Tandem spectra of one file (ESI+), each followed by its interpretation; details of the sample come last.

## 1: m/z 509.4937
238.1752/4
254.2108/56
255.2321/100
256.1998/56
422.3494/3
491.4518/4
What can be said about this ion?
Ion formula probably C32H63N2O2+. The selected precursor is its M+2 isotope peak. Confidence 0.59. Elutes at 19.6 min.

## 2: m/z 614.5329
140.0347/4
363.2844/2
460.4491/10
475.4027/27
501.4402/9
502.4448/100 C29H60NO5+
503.3965/7
542.5273/2
597.5637/4
599.4720/3
Best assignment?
Ion formula probably C36H72NO6+. A better scan would help confirm this. Confidence 0.70. Elutes at 19.6 min.

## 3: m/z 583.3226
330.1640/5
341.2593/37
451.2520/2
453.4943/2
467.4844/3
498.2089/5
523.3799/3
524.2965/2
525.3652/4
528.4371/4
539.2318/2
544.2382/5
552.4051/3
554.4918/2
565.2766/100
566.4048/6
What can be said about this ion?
Ion formula probably C32H48NaO8+. A better scan would help confirm this. Some main peaks are unassigned, so the spectrum may be mixed. Elutes at 19.7 min.

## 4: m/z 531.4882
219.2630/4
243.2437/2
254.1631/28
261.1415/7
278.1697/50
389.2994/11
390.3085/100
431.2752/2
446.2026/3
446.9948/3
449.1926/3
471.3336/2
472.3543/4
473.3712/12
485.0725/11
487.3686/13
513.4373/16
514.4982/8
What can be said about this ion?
Ion formula probably C34H63N2O2+. A better scan would help confirm this. Some main peaks are unassigned, so the spectrum may be mixed. Elutes at 19.7 min.

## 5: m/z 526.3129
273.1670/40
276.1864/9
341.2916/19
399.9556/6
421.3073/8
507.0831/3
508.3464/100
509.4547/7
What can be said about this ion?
Ion formula probably C24H49NO9P+. A better scan would help confirm this. Some main peaks are unassigned, so the spectrum may be mixed. Elutes at 19.8 min.

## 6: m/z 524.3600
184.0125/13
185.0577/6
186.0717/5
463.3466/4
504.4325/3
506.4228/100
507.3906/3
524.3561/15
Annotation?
Ion formula probably C26H53NO7P+. The selected precursor is its M+2 isotope peak. Elutes at 19.8 min.

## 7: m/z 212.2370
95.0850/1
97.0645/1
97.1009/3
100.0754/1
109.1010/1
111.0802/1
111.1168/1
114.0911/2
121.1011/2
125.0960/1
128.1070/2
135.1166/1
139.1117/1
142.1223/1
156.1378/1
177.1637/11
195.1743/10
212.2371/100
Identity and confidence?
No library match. No formula scored well. By mass alone: 111.1168 C8H15+, 97.1009 C7H13+. Elutes at 19.8 min.

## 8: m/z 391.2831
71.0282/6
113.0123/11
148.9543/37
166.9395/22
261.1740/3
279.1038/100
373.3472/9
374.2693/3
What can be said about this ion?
Ion formula C24H39O4+; adduct and structure open. A better scan would help confirm this. Some main peaks are unassigned, so the spectrum may be mixed. Elutes at 19.9 min.

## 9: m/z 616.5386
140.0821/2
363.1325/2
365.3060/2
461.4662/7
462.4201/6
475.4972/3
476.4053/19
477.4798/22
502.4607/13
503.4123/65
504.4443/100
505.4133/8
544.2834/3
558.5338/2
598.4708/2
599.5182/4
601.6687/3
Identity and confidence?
Reads as inorganic or metal-containing ion. A better scan would help confirm this. Confidence 0.66. Elutes at 19.9 min.

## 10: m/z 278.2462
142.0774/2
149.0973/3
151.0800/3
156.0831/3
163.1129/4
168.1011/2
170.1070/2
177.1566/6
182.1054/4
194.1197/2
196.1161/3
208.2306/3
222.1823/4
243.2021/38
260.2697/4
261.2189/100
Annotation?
Ion formula C18H32NO+; adduct and structure open. A better scan would help confirm this. Elutes at 19.9 min.

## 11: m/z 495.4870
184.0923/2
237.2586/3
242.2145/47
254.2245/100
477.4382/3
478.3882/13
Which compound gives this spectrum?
Ion formula probably C31H63N2O2+. A better scan would help confirm this. Confidence 0.79. Elutes at 19.9 min.
Possible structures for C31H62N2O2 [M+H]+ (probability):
N-[(pentadecanoylamino)methyl]pentadecanamide, CCCCCCCCCCCCCCC(=O)NCNC(=O)CCCCCCCCCCCCCC, p=17%
none of these, p=83%

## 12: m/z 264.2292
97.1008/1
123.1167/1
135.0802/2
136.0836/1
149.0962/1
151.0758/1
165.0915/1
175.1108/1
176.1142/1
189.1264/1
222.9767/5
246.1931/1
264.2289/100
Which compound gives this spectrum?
Ion formula probably C15H31NNaO+. Another ion of the same compound would help confirm this. Elutes at 20.0 min.

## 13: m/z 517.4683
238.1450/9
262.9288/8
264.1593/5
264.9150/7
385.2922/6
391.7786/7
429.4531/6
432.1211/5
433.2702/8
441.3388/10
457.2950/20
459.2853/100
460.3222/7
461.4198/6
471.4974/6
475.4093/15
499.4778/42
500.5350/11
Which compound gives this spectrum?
Ion formula probably C31H62N2NaO2+. Another ion of the same compound would help confirm this. Some main peaks are unassigned, so the spectrum may be mixed. Elutes at 20.1 min.

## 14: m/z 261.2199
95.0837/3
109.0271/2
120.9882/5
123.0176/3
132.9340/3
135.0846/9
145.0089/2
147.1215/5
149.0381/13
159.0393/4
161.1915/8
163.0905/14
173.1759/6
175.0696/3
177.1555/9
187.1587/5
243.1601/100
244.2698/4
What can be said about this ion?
Ion formula probably C18H29O+. A better scan would help confirm this. Some main peaks are unassigned, so the spectrum may be mixed. Elutes at 20.2 min.

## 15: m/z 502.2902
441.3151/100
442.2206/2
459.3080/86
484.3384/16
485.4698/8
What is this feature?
Ion formula probably C23H46NNaO7P+. A better scan would help confirm this. Some main peaks are unassigned, so the spectrum may be mixed. Elutes at 20.3 min.

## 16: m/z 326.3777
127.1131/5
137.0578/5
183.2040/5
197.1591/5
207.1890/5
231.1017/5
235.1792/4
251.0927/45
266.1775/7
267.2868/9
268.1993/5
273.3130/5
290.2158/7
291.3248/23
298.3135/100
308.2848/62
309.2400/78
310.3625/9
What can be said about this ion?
Ion formula probably C22H48N+. A better scan would help confirm this. Elutes at 20.3 min.

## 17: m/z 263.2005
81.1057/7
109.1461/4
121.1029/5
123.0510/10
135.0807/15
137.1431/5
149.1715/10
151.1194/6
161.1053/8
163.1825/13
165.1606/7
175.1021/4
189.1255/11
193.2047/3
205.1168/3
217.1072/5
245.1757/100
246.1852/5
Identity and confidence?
Ion formula C17H27O2+; adduct and structure open. A better scan would help confirm this. Some main peaks are unassigned, so the spectrum may be mixed. Elutes at 20.3 min.

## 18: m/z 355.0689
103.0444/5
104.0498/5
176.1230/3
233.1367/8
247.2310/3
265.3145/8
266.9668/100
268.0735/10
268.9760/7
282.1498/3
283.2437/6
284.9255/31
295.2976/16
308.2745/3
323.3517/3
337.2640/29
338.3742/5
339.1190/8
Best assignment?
Reads as siloxane background ion. A better scan would help confirm this. Confidence 0.93. Elutes at 20.4 min.

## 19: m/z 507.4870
120.9820/12
128.8624/11
128.9527/29
184.0719/12
219.2102/29 C16H27+
237.2216/32 C16H29O+
252.8191/13
254.2475/100 C16H32NO+
263.0928/11
314.7097/11
338.0538/13
399.4383/13
476.1130/12
495.9594/13
What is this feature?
Ion formula probably C32H63N2O2+. Confidence 0.54. Elutes at 20.5 min.

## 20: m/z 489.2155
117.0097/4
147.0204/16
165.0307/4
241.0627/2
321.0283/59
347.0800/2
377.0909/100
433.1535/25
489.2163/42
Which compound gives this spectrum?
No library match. Candidate ion formulas, none certain: C23H39O7P2+, score 0.41; C28H35NaO4P+, score 0.10. Losses from the precursor: C4H8 to 433.1535. Elutes at 20.6 min.

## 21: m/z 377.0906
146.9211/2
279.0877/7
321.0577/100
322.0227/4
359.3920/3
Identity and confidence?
Probably not a sample metabolite as such: calcium adduct ion, CaC17H21O7+. A better scan would help confirm this. Confidence 0.77. Elutes at 20.7 min.

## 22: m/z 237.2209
95.0852/3 C7H11+
97.0645/1 C6H9O+
97.1009/3 C7H13+
109.1009/3 C8H13+
111.0802/2 C7H11O+
111.1166/1 C8H15+
116.9678/11
121.1010/2 C9H13+
123.1167/3 C9H15+
125.0960/1 C8H13O+
134.9785/1
135.1168/4 C10H15+
137.1324/2 C10H17+
149.1324/3 C11H17+
163.1480/2 C12H19+
195.0359/21
219.2107/15 C16H27+
237.2212/100 C16H29O+ precursor
Best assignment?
Ion formula C16H29O+; adduct and structure open. Confidence 0.99. Elutes at 20.7 min.

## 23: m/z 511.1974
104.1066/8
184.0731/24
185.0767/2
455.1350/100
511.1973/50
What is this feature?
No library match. No formula scored well. Losses from the precursor: C4H8 to 455.1350. By mass alone: 104.1066 C5H14NO+. Elutes at 20.8 min.

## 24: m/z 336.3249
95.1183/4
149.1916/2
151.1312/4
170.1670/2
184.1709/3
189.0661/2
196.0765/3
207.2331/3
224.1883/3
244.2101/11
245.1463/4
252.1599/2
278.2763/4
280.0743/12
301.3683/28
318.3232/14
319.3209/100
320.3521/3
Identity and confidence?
Ion formula C22H42NO+; adduct and structure open. A better scan would help confirm this. Elutes at 20.8 min.

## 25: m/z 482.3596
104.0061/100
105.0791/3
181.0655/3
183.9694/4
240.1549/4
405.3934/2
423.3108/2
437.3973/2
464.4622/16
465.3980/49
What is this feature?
Ion formula C24H53NO6P+; adduct and structure open. A better scan would help confirm this. Elutes at 20.9 min.

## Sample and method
Organism or sample type: Homo sapiens
Mass spectrometer: LTQ Orbitrap Velos
Study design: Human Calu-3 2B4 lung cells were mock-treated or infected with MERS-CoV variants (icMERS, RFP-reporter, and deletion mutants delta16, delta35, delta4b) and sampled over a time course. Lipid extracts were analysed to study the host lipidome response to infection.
Method: lipidomics, positive mode
Time: 3 hours
Treatment: MERS-CoV delta35 mutant infection
Material: Calu-3 2B4 cells
Study: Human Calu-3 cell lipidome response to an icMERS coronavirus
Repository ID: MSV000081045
